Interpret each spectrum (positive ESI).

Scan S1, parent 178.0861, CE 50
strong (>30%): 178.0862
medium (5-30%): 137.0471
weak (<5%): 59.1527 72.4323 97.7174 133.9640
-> Composition C10H12NO2+; not identified further. A better scan would help confirm this. It comes off at 4.9 min.

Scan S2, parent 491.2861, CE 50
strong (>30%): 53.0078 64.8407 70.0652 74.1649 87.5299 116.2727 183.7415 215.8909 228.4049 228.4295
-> Composition C25H39N4O6+; not identified further. A better scan would help confirm this. Some main peaks are unassigned, so the spectrum may be mixed. It comes off at 4.9 min.

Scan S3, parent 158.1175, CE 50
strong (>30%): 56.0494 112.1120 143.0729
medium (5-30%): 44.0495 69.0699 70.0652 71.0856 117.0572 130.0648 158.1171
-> Ion C8H16NO2+, likely [M+H]+ of C8H15NO2; structure open. It comes off at 4.9 min.
Peaks: 158.1171 = precursor; 112.1120 = C7H14N+ loss of CH2O2; 71.0856 = C5H11+ loss of C3H5NO2; 70.0652 = C4H8N+ loss of C4H8O2; 69.0699 = C5H9+ loss of C3H7NO2; 56.0494 = C3H6N+; 44.0495 = C2H6N+

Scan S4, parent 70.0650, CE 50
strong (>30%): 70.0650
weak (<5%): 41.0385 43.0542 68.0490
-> Composition C4H8N+; not identified further. It comes off at 4.9 min.
Peaks: 70.0650 = precursor; 43.0542 = C3H7+ loss of HCN; 41.0385 = C3H5+ loss of CH3N

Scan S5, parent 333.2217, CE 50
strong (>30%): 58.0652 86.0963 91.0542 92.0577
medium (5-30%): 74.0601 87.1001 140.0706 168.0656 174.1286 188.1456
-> Ion C15H30N3O5+, likely [M+H]+ of C15H29N3O5; structure open. The selected precursor is its M+1 isotope peak. It comes off at 4.9 min.

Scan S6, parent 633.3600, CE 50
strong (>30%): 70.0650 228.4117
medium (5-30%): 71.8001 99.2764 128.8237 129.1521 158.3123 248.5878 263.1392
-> Best ion formula, uncertain: C31H49N6O8+. A better scan would help confirm this. It comes off at 4.9 min.
Peaks: 263.1392 = C14H19N2O3+; 70.0650 = C4H8N+

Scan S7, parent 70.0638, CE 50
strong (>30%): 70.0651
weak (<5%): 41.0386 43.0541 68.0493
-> Best ion formula, uncertain: C4H8N+. It comes off at 4.9 min.
Peaks: 70.0651 = precursor; 43.0541 = C3H7+ loss of HCN; 41.0386 = C3H5+ loss of CH3N

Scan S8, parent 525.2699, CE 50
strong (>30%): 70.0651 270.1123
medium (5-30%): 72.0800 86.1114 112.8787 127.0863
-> Best ion formula, uncertain: C28H37N4O6+. It comes off at 4.9 min.
Peaks: 270.1123 = C16H16NO3+; 127.0863 = C6H11N2O+; 72.0800 = C4H10N+; 70.0651 = C4H8N+

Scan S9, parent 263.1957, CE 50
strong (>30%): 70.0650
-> Best ion formula, uncertain: C12H27N2O4+. Another ion of the same compound would help confirm this. The spectrum may be mixed. It comes off at 4.9 min.
Peaks: 70.0650 = C4H8N+

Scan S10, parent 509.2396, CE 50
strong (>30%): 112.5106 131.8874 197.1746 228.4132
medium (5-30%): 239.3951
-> Best ion formula, uncertain: C27H33N4O6+. Another ion of the same compound would help confirm this. Some main peaks are unassigned, so the spectrum may be mixed. It comes off at 4.9 min.

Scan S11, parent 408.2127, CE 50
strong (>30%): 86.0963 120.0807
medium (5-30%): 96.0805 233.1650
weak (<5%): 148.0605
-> Ion C20H30N3O6+, likely [M+H]+ of C20H29N3O6; structure open. It comes off at 4.9 min.
Peaks: 233.1650 = C14H21N2O+; 148.0605 = C5H10NO4+; 120.0807 = C8H10N+; 96.0805 = C6H10N+; 86.0963 = C5H12N+
Possible structures for C20H29N3O6 [M+H]+ (probability): Leu-Phe-Glu, CC(C)CC(N)C(=O)NC(Cc1ccccc1)C(=O)NC(CCC(=O)O)C(=O)O: 28%; Ile-Phe-Glu, CCC(C)C(N)C(=O)NC(Cc1ccccc1)C(=O)NC(CCC(=O)O)C(=O)O: 17%; none of these: 55%

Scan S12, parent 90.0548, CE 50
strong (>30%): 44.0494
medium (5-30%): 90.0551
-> Composition C3H8NO2+; not identified further. A better scan would help confirm this. It comes off at 5.0 min.
Peaks: 90.0551 = precursor; 44.0494 = C2H6N+ loss of CH2O2
Possible structures for C3H7NO2 [M+H]+ (probability): Alanine, CC(N)C(=O)O: 10%; Sarcosine, CNCC(=O)O: 5%; beta-Alanine, NCCC(=O)O: 4%; none of these: 81%

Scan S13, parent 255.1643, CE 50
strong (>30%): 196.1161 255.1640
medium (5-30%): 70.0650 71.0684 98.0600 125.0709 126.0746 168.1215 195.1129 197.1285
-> Composition C11H20N5O2+; not identified further. The selected precursor is its M+1 isotope peak. It comes off at 5.0 min.

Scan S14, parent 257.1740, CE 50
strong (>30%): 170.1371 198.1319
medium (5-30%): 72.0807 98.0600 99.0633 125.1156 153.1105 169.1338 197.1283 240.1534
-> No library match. No confident formula. Fragments with one fitting formula: 72.0807 C4H10N+. The spectrum may be mixed. It comes off at 5.0 min.

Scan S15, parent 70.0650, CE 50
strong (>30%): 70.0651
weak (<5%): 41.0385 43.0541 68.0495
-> Composition C4H8N+; not identified further. It comes off at 5.0 min.
Peaks: 70.0651 = precursor; 43.0541 = C3H7+ loss of HCN; 41.0385 = C3H5+ loss of CH3N

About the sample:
Source: Escherichia coli
Acquired on: Thermo Orbitrap Exploris 240
Sample: time: 2 h; material: culture supernatant; strain: clinical isolate; dose: 4x MIC
Data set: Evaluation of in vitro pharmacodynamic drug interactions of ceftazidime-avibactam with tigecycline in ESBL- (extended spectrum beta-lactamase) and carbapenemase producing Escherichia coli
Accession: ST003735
